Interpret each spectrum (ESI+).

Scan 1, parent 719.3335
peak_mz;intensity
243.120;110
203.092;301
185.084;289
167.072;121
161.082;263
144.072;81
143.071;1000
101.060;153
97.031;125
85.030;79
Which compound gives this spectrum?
Formula candidates: C39H51N4O5S2+, score 0.15. Low-mass fragments fit 97.031 C5H5O2+, 85.030 C4H5O2+. RT 163 s.

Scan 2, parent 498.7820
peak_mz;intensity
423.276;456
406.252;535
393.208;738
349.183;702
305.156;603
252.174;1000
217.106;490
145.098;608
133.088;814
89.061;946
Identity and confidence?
Low-mass fragments fit 89.061 C4H9O2+. Possible markers: 89.061 (polyethylene glycol unit). RT 219 s.

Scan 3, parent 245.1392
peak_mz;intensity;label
191.108;155;C12H15O2+
163.113;448;C11H15O+
149.098;217;C10H13O+
145.102;213;C11H13+
135.118;254;C10H15+
131.087;184;C10H11+
121.102;1000;C9H13+
119.087;334;C9H11+
93.071;152;C7H9+
91.055;115;C7H7+
What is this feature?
C12H21O5+; most likely C12H20O5 as [M+H]+. No structure assigned. RT 181 s.

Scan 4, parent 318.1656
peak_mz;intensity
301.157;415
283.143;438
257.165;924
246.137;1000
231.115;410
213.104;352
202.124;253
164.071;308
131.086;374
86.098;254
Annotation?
Low-mass fragments fit 86.098 C5H12N+. Possible markers: 86.098 (leucine or isoleucine immonium). RT 207 s.

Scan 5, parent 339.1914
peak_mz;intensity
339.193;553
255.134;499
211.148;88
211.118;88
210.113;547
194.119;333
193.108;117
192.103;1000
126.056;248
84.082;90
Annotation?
Formula candidates: C17H27N2O5+, score 0.70. Top candidate: [M+H]+ of C17H26N2O5. If C17H27N2O5+: main product ions: 255.134 C12H19N2O4+, 210.113 C11H16NO3+, 194.119 C11H16NO2+, 192.103 C11H14NO2+, 126.056 C6H8NO2+, 84.082 C5H10N+. RT 176 s.

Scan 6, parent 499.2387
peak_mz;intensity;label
261.136;93;C12H21O6+
185.080;292;
167.071;136;C9H11O3+
161.082;244;C7H13O4+
144.073;94;
143.072;1000;C7H11O3+
127.039;97;C6H7O3+
119.073;101;C5H11O3+
101.061;293;C5H9O2+
85.030;128;C4H5O2+
What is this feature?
C21H39O13+; most likely C21H38O13 as [M+H]+. No structure assigned. RT 144 s.

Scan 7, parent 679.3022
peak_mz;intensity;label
261.132;88;C19H17O+
203.092;88;C9H15O5+
185.081;335;C9H13O4+
167.071;82;C9H11O3+
163.060;162;C6H11O5+
161.082;227;C7H13O4+
143.072;1000;C7H11O3+
127.041;111;C6H7O3+
101.062;132;C5H9O2+
97.030;106;C5H5O2+
What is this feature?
C27H51O19+; most likely C27H50O19 as [M+H]+. No structure assigned. A better scan would help confirm this. RT 144 s.

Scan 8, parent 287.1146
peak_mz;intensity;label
287.113;830;C14H15N4O3+ precursor
244.106;312;
243.089;897;C12H11N4O2+
216.078;271;C11H10N3O2+
200.081;156;C11H10N3O+
198.103;120;C12H12N3+
198.068;322;C11H8N3O+
173.108;604;C11H13N2+
172.088;1000;C10H10N3+
158.084;107;
Which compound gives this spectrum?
Likely 10-(2-hydroxyethyl)-7,8-dimethylbenzo[g]pteridine-2,4-dione, Cc1cc2nc3c(=O)[nH]c(=O)nc-3n(CCO)c2cc1C (C14H14N4O3, [M+H]+). Class: Pteridines and derivatives. RT 184 s.
Possible structures for C14H14N4O3 [M+H]+ (probability): 10-(2-hydroxyethyl)-7,8-dimethylbenzo[g]pteridine-2,4-dione, Cc1cc2nc3c(=O)[nH]c(=O)nc-3n(CCO)c2cc1C (0.75); none of these (0.25)

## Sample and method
Species: Homo sapiens
Mass spectrometer: maXis
Preparation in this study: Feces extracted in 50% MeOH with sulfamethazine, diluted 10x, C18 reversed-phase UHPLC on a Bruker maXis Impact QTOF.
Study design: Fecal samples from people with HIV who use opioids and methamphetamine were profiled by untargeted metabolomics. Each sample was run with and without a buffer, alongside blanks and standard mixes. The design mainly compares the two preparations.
Extract: 50% methanol
Method: C18 RP-UHPLC, Bruker maXis Impact
Clinical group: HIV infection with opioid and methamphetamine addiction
Treatment: with buffer
Material: feces
Study: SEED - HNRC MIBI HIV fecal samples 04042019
